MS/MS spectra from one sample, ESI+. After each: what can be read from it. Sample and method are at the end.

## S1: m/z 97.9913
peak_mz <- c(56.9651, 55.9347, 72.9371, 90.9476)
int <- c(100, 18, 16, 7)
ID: Reads as inorganic or metal-containing ion. Confidence 0.80. Elutes at 486 s.

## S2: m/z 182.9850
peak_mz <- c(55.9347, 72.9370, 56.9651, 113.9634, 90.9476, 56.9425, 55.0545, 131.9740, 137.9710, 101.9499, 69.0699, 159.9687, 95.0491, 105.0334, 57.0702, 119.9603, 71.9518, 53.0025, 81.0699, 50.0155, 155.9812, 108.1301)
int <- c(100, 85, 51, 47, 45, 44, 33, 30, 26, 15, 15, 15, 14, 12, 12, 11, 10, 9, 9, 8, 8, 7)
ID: Reads as inorganic or metal-containing ion. Confidence 0.80. Elutes at 486 s.

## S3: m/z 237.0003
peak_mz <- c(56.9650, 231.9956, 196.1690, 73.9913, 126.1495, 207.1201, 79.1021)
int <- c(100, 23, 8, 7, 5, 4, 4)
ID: Probably not a sample metabolite as such: calcium adduct ion, CaC8H9N2O2S+. Confidence 0.56. Elutes at 486 s.

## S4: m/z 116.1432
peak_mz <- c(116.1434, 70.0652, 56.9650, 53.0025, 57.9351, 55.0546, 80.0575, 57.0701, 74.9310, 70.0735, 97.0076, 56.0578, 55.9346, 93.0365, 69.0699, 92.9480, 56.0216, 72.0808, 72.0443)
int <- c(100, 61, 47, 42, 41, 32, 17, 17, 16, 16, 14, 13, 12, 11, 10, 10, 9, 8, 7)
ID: Losses from the precursor: C3H9N to 57.0701. Fragments with one fitting formula: 72.0808 C4H10N+, 57.0701 C4H9+. Formula: undetermined. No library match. Elutes at 490 s.

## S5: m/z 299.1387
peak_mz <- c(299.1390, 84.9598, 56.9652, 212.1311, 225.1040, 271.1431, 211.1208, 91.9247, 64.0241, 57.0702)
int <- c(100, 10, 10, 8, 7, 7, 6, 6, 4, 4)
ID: Ion formula probably C17H19N2O3+. Another ion of the same compound would help confirm this. Elutes at 493 s.

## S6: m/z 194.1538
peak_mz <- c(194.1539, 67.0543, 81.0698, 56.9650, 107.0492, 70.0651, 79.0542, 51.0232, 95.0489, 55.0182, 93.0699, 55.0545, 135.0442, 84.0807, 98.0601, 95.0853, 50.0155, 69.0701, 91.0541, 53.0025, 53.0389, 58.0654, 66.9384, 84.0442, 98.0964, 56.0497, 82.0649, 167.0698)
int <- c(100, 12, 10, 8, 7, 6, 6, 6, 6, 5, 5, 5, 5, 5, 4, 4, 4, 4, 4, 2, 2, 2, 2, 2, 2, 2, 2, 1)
assignment <- c("C12H20NO+ precursor", "C5H7+", "C6H9+", NA, "C7H7O+ (C5H13N lost)", "C4H8N+", "C6H7+", "C4H3+", "C6H7O+ (C6H13N lost)", "C3H3O+", "C7H9+", "C4H7+", NA, "C5H10N+", "C5H8NO+ (C7H12 lost)", "C7H11+ (C5H9NO lost)", "C4H2+•", "C5H9+", "C7H7+", "C3HO+", "C4H5+", "C3H8N+", NA, "C4H6NO+", "C6H12N+ (C6H8O lost)", "C3H6N+", "C5H8N+", NA)
ID: Ion formula probably C12H20NO+. Confidence 0.75. Elutes at 493 s.

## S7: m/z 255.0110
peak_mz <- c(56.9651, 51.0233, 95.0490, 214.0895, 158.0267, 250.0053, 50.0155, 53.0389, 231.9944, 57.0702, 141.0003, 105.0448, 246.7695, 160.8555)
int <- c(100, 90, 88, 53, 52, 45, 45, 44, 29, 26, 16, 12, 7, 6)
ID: Fragments with one fitting formula: 53.0389 C4H5+, 51.0233 C4H3+. Formula: undetermined. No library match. Elutes at 493 s.

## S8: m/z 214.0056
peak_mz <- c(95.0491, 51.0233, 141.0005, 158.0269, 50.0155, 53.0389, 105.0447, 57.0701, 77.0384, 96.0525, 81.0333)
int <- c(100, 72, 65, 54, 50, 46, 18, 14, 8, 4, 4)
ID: Formula: undetermined. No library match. Elutes at 495 s.

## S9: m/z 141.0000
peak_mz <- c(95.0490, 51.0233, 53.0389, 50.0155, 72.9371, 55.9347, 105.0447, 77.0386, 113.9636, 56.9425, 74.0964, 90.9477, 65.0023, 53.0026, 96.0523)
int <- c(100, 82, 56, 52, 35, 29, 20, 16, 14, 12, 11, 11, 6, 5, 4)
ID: Ion formula C6H5O2S+; adduct and structure open. Much of the strong signal is not assigned to this ion. Elutes at 495 s.

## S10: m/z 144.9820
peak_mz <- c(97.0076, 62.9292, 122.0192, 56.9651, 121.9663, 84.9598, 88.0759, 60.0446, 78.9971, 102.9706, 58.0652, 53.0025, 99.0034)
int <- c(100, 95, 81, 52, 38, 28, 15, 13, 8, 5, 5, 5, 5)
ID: Formula: undetermined. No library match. Elutes at 495 s.

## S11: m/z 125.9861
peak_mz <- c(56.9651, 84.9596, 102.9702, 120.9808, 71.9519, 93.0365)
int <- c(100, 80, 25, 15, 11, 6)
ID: Reads as inorganic or metal-containing ion. Confidence 0.80. Elutes at 496 s.

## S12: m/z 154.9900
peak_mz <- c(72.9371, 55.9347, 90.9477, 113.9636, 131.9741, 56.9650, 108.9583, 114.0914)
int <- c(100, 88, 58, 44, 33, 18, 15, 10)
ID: Reads as inorganic or metal-containing ion. Confidence 0.80. Elutes at 496 s.

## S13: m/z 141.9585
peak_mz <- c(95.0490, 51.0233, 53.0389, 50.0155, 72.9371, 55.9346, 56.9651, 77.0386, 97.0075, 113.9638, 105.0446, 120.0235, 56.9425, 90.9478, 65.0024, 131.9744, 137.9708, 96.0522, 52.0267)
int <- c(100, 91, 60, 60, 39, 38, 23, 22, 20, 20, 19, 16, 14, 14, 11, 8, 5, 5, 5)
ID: Probably not a sample metabolite as such: iron adduct ion, FeC3H4NO2+. Confidence 0.97. Elutes at 496 s.

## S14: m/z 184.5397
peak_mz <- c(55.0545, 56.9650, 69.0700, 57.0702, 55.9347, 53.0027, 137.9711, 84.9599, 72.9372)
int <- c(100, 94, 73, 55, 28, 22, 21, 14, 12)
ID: Formula: undetermined. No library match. Elutes at 496 s.

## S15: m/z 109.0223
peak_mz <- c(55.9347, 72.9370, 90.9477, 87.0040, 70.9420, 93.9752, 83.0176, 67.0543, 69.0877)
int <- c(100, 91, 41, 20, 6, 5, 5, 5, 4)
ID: Reads as inorganic or metal-containing ion. Confidence 0.80. Elutes at 497 s.

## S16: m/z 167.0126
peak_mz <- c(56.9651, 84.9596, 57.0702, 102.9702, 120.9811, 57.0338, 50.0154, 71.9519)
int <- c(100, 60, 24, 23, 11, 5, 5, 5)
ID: Reads as inorganic or metal-containing ion. Confidence 0.80. Elutes at 497 s.

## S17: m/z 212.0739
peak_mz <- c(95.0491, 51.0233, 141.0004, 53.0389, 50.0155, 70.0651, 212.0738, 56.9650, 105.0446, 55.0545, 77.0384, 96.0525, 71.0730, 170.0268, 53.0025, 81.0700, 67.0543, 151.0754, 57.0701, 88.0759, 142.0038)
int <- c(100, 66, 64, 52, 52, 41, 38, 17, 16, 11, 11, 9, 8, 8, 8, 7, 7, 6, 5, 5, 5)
assignment <- c("C6H7O+", "C4H3+", "C6H5O2S+ (C4H9N lost)", "C4H5+", "C4H2+•", "C4H8N+", "C10H14NO2S+ precursor", NA, NA, "C4H7+", "C6H5+", NA, NA, "C7H8NO2S+ (C3H6 lost)", "C3HO+", "C6H9+", "C5H7+", "C9H11O2+ (CH3NS lost)", "C4H9+", "C4H10NO+", NA)
ID: Ion formula probably C10H14NO2S+. Confidence 0.54. Elutes at 498 s.
Possible structures for C10H13NO2S [M+H]+ (probability): 1-(benzenesulfonyl)pyrrolidine, O=S(=O)(c1ccccc1)N1CCCC1 (0.44); something else (0.56)

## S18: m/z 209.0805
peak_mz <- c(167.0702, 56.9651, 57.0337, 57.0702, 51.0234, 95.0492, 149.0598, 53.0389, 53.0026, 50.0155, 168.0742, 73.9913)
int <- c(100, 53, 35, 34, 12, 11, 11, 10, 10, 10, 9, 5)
assignment <- c("C9H11O3+ (C2H2O lost)", NA, "C3H5O+", "C4H9+", "C4H3+", "C6H7O+", "C9H9O2+ (C2H4O2 lost)", "C4H5+", "C3HO+", NA, NA, NA)
ID: C11H13O4+; most likely C11H12O4 as [M+H]+. No structure assigned. Confidence 0.78. Elutes at 498 s.

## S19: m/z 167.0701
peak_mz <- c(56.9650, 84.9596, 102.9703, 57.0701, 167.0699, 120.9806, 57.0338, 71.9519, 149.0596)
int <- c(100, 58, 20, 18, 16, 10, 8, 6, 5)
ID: C9H11O3+; most likely C9H10O3 as [M+H]+. No structure assigned. Much of the strong signal is not assigned to this ion. Elutes at 498 s.

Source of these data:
Sample origin: Homo sapiens
Mass spectrometer: Q Exactive
Material: plasma
Clinical group: first episode psychosis
Data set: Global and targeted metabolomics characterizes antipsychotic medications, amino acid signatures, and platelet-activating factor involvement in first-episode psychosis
